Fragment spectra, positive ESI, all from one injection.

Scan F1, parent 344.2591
strong (>30%): 67.0536 [C5H7+] 88.0757 [C4H10NO+] 91.0537 [C7H7+] 93.0703 [C7H9+] 105.0693 [C8H9+] 106.0868 [C4H12NO2+] 129.0691 [C10H9+] 143.0854 [C11H11+] 157.1003 [C12H13+ (C10H21NO2 lost)]
medium (5-30%): 57.0698 [C4H9+] 79.0536 [C6H7+] 81.0698 [C6H9+] 83.0485 [C5H7O+] 83.0860 [C6H11+] 95.0861 [C7H11+] 109.1006 [C8H13+] 113.0583 117.0706 [C9H9+] 119.0850 [C9H11+] 121.1006 [C9H13+] 131.0848 [C10H11+] 133.1010 [C10H13+] 135.0794 135.1176 [C10H15+] 145.1010 [C11H13+ (C11H21NO2 lost)] 147.1164 [C11H15+ (C11H19NO2 lost)] 153.9898 169.1017 [C13H13+ (C9H21NO2 lost)] 171.1158 [C13H15+ (C9H19NO2 lost)] 175.1109 [C12H15O+ (C10H19NO lost)] 185.1333 [C14H17+ (C8H17NO2 lost)] 189.0914 [C12H13O2+ (C10H21N lost)] 229.1924 237.9922 267.1648 283.2593
ID: Ion formula probably C22H34NO2+.

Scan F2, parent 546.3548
strong (>30%): 104.1069 [C5H14NO+] 184.0732 [C5H15NO4P+] 546.3529 [precursor]
medium (5-30%): 86.0965 [C5H12N+] 528.3416
weak (<5%): 60.0816 487.2645
ID: Likely the lipid LPC 20:3 (C28H52NO7P, [M+H]+).

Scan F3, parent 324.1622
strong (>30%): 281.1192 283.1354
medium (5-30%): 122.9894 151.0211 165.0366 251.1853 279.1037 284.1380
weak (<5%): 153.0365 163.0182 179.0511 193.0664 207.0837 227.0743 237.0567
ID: Probably not a sample metabolite as such: iron adduct ion, FeC16H30NO2+.

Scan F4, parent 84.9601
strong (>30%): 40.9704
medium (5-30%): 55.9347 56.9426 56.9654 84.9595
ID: Likely inorganic or metal-containing ion.

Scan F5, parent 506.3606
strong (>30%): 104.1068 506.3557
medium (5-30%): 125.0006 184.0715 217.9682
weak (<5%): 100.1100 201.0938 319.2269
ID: Small ions: 104.1068 C5H14NO+. Commonly read as 104.1068 (choline), though other structures fit. Candidate ion formulas, none certain: C28H48N3O5+ 0.36. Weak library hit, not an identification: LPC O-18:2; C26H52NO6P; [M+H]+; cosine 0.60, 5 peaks.

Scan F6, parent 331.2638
strong (>30%): 81.0700 [C6H9+] 95.0853 [C7H11+] 109.0995 119.0861 [C9H11+] 121.1013 [C9H13+] 133.1009 [C10H13+ (C12H22O2 lost)] 135.1157 161.1327 [C12H17+ (C10H18O2 lost)] 203.1779 331.2612 [precursor]
medium (5-30%): 43.0548 [C3H7+] 57.0697 [C4H9+] 67.0549 [C5H7+] 93.0690 [C7H9+] 98.9838 101.0589 [C5H9O2+] 105.0706 [C8H9+] 107.0873 108.0891 123.1160 [C9H15+] 129.0678 131.0825 145.0998 149.1335 159.9766 173.1323 [C13H17+ (C9H18O2 lost)] 175.1475 [C13H19+ (C9H16O2 lost)] 187.1124 [C13H15O+ (C9H20O lost)] 189.1622 203.1413 209.1517 215.1392 237.1787 249.1880 262.1851 285.2177
ID: Tentatively the lipid FA 22:4;O (C22H36O3, [M+H-H2O]+).

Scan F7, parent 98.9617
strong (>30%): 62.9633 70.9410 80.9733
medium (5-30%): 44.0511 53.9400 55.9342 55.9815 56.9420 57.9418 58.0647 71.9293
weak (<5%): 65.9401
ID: Likely inorganic or metal-containing ion.

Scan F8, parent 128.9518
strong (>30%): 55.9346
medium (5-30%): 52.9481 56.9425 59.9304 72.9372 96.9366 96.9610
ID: Likely inorganic or metal-containing ion.

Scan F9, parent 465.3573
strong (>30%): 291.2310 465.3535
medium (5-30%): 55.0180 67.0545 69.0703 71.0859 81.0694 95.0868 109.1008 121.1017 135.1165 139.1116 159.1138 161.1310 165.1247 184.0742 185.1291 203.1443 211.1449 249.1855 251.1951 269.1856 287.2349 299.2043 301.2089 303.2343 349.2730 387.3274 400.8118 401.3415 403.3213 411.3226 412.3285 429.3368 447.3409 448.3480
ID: Losses from the precursor: 2 H2O to 429.3368, CH2O2 + H2O to 401.3415. Small ions: 139.1116 C9H15O+, 135.1165 C10H15+, 121.1017 C9H13+, 109.1008 C8H13+, 81.0694 C6H9+, 71.0859 C5H11+, 69.0703 C5H9+, 67.0545 C5H7+, 55.0180 C3H3O+. No formula scored well. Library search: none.

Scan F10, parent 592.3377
strong (>30%): 104.1070 [C5H14NO+] 533.2625 [C27H43NaO7P+ (C3H9N lost)] 592.3357 [precursor]
medium (5-30%): 534.2632
weak (<5%): 86.0967 [C5H12N+]
ID: Tentatively the lipid LPC 22:5 (C30H52NO7P, [M+Na]+).

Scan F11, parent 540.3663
strong (>30%): 104.1071 [C5H14NO+] 540.3648 [precursor]
medium (5-30%): 184.0729 [C5H15NO4P+] 511.7925 522.3570 [C26H53NO7P+ (H2O lost)]
weak (<5%): 86.0964 [C5H12N+] 504.3441 [C26H51NO6P+ (2 H2O lost)]
ID: Tentatively the lipid LPC 18:0;O (C26H54NO8P, [M+H]+).

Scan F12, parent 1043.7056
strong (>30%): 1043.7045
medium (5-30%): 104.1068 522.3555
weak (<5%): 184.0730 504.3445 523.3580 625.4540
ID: The ion is C52H105N2O14P2+.

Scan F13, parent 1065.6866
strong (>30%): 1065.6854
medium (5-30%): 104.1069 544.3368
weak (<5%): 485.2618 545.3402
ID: The ion is C52H104N2NaO14P2+.

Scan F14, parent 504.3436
strong (>30%): 504.3436 [precursor]
medium (5-30%): 83.0844 86.0965 [C5H12N+] 445.2709 [C25H37N2O5+ (C3H9N lost)]
weak (<5%): 44.0497 [C2H6N+] 55.0544 [C4H7+] 57.0718 69.0717 87.0993 88.1099 95.0846 [C7H11+] 97.1004 [C7H13+] 109.0998 125.0008 141.1244 181.0871 206.1983 208.0053 217.1574 [C13H19N3+•] 236.8528 265.2424 272.0823 295.2212 296.2278 323.9185 339.2448 363.2911 388.2896 441.3357 445.3356 446.2668 456.5379 460.2553 461.2539 469.3376 487.3476
ID: Ion formula probably C28H46N3O5+.
Structure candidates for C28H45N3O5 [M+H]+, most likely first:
- 23% Antillatoxin, C=C1CC(O)=NC(C)C(=O)N(C)C(C(C)C)C(O)=NCC(=O)OC(C(C)=CC(C)=CC(C)(C)C)C1C
- 77% other

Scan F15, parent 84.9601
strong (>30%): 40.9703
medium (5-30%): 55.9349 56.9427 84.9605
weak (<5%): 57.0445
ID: Likely inorganic or metal-containing ion.

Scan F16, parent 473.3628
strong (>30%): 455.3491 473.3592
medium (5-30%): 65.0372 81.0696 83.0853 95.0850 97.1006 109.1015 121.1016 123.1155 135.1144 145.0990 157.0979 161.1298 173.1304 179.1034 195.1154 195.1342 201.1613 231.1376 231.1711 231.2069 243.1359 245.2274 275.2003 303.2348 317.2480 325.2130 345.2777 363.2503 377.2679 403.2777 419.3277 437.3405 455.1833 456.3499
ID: Losses from the precursor: 2 H2O to 437.3405. Small ions: 121.1016 C9H13+, 109.1015 C8H13+, 97.1006 C7H13+, 95.0850 C7H11+, 83.0853 C6H11+, 81.0696 C6H9+. No formula scored well. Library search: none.

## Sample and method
Source: Homo sapiens
Acquired on: 6545 Q-TOF LC/MS
Run details: dose: 20 uL injection
Dataset: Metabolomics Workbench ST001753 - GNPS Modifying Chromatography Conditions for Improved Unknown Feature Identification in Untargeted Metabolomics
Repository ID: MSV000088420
